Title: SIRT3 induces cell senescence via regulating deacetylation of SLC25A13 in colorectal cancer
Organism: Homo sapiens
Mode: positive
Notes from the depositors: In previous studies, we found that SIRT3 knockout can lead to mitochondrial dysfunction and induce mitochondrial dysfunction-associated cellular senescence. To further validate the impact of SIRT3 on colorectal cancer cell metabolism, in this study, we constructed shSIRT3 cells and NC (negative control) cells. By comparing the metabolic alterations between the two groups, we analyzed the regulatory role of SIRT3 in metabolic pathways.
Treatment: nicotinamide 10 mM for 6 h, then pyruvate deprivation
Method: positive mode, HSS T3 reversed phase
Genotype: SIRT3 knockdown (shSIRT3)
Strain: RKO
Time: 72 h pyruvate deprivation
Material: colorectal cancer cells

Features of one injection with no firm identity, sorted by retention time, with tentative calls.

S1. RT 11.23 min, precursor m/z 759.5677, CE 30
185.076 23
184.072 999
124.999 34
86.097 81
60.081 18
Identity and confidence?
A weak lead: PC 34:2, C42H80NO8P, [M+H]+. What was isolated is the M+1 isotope of that ion.

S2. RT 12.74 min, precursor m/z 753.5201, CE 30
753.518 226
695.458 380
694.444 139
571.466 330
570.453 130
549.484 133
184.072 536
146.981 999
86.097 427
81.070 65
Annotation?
Probably PC 32:2, C40H76NO8P, as [M+Na]+. What was isolated is the M+1 isotope of that ion.

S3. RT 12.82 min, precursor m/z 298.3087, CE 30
298.309 999 C19H40NO+ (precursor)
256.262 23 C16H34NO+ (C3H6 lost)
186.090 7
130.122 7 C7H16NO+ (C12H24 lost)
88.076 6 C4H10NO+
85.101 16 C6H13+
71.086 25 C5H11+
62.060 8 C2H8NO+
60.081 6 C3H10N+
57.070 41 C4H9+
Identity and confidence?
C19H40NO+; most likely C19H39NO as [M+H]+. No structure assigned.

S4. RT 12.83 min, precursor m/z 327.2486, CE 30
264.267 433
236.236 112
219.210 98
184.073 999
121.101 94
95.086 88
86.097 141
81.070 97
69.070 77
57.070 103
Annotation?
Low-mass fragments fit 121.101 C9H13+, 95.086 C7H11+, 86.097 C5H12N+, 81.070 C6H9+. Formula: undetermined. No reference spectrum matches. The spectrum may be mixed.

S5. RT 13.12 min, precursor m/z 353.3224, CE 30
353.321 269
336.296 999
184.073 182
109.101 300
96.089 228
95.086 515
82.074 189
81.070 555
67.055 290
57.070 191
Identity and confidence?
Composition C22H42NO2+; not identified further. What was isolated is the M+1 isotope of that ion.

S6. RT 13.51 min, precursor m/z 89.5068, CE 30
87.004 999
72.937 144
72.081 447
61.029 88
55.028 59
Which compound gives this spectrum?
Formula: undetermined. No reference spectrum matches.

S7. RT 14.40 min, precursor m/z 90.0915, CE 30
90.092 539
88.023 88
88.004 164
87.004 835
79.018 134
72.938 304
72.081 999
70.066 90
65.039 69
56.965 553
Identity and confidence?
Mass differences fit H2O to 72.081. Low-mass fragments fit 72.081 C4H10N+. Formula: undetermined. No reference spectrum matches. The spectrum may be mixed.

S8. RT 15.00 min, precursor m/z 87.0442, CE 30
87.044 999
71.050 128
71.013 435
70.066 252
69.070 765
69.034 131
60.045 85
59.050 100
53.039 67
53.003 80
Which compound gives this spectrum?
Mass differences fit H2O to 69.034, CO to 59.050. Low-mass fragments fit 71.050 C4H7O+, 71.013 C3H3O2+, 69.034 C4H5O+, 59.050 C3H7O+. Formula: undetermined. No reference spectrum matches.
